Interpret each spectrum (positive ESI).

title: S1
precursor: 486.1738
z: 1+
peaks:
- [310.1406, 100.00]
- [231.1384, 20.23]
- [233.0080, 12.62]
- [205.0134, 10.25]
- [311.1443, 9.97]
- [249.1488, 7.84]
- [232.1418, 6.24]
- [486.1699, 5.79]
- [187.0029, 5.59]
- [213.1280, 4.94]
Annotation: Unknown. Elutes at 3.9 min.

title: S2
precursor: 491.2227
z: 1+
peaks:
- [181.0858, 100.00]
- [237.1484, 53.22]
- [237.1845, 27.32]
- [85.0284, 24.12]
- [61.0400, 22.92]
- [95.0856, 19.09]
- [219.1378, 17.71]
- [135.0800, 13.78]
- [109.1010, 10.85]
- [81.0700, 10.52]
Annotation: Tentative formulas, best first: C21H35N2O11+ (100% of fragment height). Under C21H35N2O11+: main product ions: 237.1845 C15H25O2+, 237.1484 C14H21O3+, 219.1378 C14H19O2+, 181.0858 C10H13O3+, 135.0800 C9H11O+, 109.1010 C8H13+, 95.0856 C7H11+, 85.0284 C4H5O2+, 81.0700 C6H9+. Elutes at 4.0 min.

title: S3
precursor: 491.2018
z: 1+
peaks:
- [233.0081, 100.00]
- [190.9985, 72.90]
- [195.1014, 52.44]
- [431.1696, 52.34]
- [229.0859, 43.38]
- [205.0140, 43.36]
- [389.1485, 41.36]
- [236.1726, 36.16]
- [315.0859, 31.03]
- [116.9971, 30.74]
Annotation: Probably not a sample metabolite as such: calcium adduct ion, CaC18H38NO10Na+. (p = 0.52). Elutes at 4.2 min.

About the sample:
Organism: Homo sapiens
Acquired on: Q Exactive
Preparation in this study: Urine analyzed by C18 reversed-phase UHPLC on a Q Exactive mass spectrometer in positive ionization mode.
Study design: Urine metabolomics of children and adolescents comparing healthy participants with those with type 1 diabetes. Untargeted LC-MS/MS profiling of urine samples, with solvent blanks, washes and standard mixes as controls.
Method: C18 RP-UHPLC positive mode, Q Exactive
Material: urine
Clinical group: healthy
Study: SEED Grants - - Urine
